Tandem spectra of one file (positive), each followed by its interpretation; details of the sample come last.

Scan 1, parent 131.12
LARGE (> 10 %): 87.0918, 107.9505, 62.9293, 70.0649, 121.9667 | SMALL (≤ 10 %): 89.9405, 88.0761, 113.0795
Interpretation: Low-mass fragments fit 87.0918 C4H11N2+. Retention 323 s.

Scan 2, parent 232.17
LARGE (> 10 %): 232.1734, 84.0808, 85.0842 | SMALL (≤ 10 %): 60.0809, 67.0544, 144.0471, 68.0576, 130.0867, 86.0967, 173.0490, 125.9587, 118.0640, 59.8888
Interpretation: Low-mass fragments fit 86.0967 C5H12N+, 84.0808 C5H10N+, 67.0544 C5H7+, 60.0809 C3H10N+. Commonly read as 84.0808 (lysine or pipecolate immonium), though other structures fit. Retention 643 s.

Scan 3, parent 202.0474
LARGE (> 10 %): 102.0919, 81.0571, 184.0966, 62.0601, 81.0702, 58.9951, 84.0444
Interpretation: Low-mass fragments fit 84.0444 C4H6NO+, 62.0601 C2H8NO+. Commonly read as 84.0444 (glutamate or glutamine fragment), though other structures fit. Retention 288 s.

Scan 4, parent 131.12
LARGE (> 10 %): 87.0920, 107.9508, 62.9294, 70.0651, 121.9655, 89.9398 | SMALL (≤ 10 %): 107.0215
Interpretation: Low-mass fragments fit 87.0920 C4H11N2+. Retention 394 s.

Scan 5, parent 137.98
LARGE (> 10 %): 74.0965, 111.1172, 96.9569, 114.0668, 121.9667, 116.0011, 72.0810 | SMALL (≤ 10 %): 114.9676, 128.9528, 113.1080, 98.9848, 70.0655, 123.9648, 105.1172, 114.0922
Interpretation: Unassigned. Retention 1091 s.

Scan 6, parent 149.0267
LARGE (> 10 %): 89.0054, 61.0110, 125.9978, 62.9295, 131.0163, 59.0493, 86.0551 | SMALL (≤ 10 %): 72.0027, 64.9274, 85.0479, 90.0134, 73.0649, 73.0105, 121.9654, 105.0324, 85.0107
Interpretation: Low-mass fragments fit 73.0649 C4H9O+, 59.0493 C3H7O+. Retention 461 s.

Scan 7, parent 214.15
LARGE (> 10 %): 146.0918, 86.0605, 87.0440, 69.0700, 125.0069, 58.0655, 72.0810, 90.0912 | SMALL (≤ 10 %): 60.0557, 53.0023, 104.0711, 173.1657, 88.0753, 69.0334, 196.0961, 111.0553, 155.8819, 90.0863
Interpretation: Not annotated. Retention 503 s.

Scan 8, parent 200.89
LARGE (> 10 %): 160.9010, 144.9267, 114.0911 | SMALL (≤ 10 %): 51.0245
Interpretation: Likely inorganic or metal-containing ion. Estimated probability 0.65. Retention 887 s.

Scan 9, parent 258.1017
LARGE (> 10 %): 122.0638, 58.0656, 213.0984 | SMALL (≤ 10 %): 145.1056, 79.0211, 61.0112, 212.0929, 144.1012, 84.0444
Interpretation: Low-mass fragments fit 58.0656 C3H8N+. Retention 567 s.

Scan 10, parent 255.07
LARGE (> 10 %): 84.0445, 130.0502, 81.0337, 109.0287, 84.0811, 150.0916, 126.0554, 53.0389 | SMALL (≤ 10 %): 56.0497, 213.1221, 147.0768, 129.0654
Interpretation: Low-mass fragments fit 130.0502 C5H8NO3+, 109.0287 C6H5O2+, 81.0337 C5H5O+, 53.0389 C4H5+. Retention 284 s.

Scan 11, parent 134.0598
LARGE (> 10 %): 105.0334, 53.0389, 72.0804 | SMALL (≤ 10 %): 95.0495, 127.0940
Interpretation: Low-mass fragments fit 95.0495 C6H7O+, 72.0804 C4H10N+, 53.0389 C4H5+. Retention 278 s.

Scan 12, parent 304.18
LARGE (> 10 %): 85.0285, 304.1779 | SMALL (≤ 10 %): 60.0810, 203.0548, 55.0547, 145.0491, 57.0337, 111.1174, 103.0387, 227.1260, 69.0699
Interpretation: Low-mass fragments fit 85.0285 C4H5O2+, 60.0810 C3H10N+, 55.0547 C4H7+. Commonly read as 85.0285 (the acylcarnitine marker), though other structures fit. Retention 435 s.

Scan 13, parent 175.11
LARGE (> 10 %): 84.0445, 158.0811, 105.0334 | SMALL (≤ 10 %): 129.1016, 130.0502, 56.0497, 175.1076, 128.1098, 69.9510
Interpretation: Low-mass fragments fit 130.0502 C5H8NO3+. Retention 286 s.

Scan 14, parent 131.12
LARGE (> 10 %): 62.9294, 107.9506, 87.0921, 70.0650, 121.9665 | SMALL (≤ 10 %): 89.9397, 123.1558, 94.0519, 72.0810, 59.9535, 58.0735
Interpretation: Low-mass fragments fit 87.0921 C4H11N2+. Retention 667 s.

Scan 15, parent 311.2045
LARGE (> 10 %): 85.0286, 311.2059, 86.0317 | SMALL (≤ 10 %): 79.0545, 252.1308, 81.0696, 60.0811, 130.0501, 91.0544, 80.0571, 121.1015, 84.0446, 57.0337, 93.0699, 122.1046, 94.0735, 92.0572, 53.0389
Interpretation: Low-mass fragments fit 130.0501 C5H8NO3+, 121.1015 C9H13+, 91.0544 C7H7+, 85.0286 C4H5O2+, 81.0696 C6H9+, 79.0545 C6H7+, 60.0811 C3H10N+. Commonly read as 85.0286 (the acylcarnitine marker), though other structures fit. Retention 434 s.

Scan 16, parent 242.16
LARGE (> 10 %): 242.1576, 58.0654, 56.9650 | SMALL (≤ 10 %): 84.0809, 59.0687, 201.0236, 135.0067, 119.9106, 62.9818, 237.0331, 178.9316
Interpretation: Not annotated. Retention 612 s.

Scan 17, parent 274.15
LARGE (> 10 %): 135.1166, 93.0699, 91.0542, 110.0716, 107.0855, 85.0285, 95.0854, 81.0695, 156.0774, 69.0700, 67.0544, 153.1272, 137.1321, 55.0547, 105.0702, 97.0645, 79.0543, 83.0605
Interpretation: Low-mass fragments fit 110.0716 C5H8N3+, 83.0605 C4H7N2+, 69.0700 C5H9+, 67.0544 C5H7+, 55.0547 C4H7+. Commonly read as 110.0716 (histidine immonium), though other structures fit. Retention 436 s.

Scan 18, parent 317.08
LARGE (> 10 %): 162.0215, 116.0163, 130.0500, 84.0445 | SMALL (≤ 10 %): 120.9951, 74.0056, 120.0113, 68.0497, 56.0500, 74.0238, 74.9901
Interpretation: Low-mass fragments fit 130.0500 C5H8NO3+, 84.0445 C4H6NO+, 74.0238 C2H4NO2+, 68.0497 C4H6N+, 56.0500 C3H6N+. Retention 467 s.

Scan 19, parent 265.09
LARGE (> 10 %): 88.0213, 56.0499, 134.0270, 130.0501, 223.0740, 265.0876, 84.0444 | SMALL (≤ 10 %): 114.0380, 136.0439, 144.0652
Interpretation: Low-mass fragments fit 130.0501 C5H8NO3+, 84.0444 C4H6NO+, 56.0499 C3H6N+. Retention 673 s.

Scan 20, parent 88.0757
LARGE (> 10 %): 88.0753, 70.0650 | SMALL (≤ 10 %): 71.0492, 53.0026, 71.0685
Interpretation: Low-mass fragments fit 71.0492 C4H7O+, 70.0650 C4H8N+. Commonly read as 70.0650 (proline immonium), though other structures fit. Retention 872 s.

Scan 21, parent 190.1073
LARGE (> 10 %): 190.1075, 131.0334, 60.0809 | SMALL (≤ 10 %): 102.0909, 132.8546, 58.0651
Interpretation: Low-mass fragments fit 102.0909 C5H12NO+, 60.0809 C3H10N+, 58.0651 C3H8N+. Retention 600 s.

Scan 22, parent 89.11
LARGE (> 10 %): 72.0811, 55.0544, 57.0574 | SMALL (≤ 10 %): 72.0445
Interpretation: Not annotated. Retention 282 s.

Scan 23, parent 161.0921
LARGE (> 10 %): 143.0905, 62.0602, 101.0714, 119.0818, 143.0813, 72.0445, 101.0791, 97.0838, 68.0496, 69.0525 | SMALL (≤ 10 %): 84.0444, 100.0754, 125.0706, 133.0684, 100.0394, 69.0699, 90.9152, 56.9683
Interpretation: Low-mass fragments fit 143.0813 C6H11N2O2+, 119.0818 C4H11N2O2+, 101.0714 C4H9N2O+, 100.0754 C5H10NO+, 100.0394 C4H6NO2+, 84.0444 C4H6NO+, 72.0445 C3H6NO+, 69.0699 C5H9+, 68.0496 C4H6N+, 62.0602 C2H8NO+. Retention 471 s.

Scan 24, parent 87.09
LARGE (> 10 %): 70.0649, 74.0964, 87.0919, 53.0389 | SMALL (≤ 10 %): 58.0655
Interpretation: Low-mass fragments fit 70.0649 C4H8N+. Commonly read as 70.0649 (proline immonium), though other structures fit. Retention 836 s.

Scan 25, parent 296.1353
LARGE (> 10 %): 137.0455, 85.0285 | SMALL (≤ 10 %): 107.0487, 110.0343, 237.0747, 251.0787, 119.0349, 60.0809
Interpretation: Low-mass fragments fit 137.0455 C5H5N4O+, 107.0487 C7H7O+, 85.0285 C4H5O2+. Commonly read as 85.0285 (the acylcarnitine marker), though other structures fit. Retention 496 s.

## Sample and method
Species: Homo sapiens
Acquired on: Q Exactive
Extract: chloroform/methanol/water (1:3:1)
Method: pHILIC, Q Exactive, positive mode MS/MS
Material: urine
Clinical group: resistant hypertension patients
Smoking: NonSmoker
Data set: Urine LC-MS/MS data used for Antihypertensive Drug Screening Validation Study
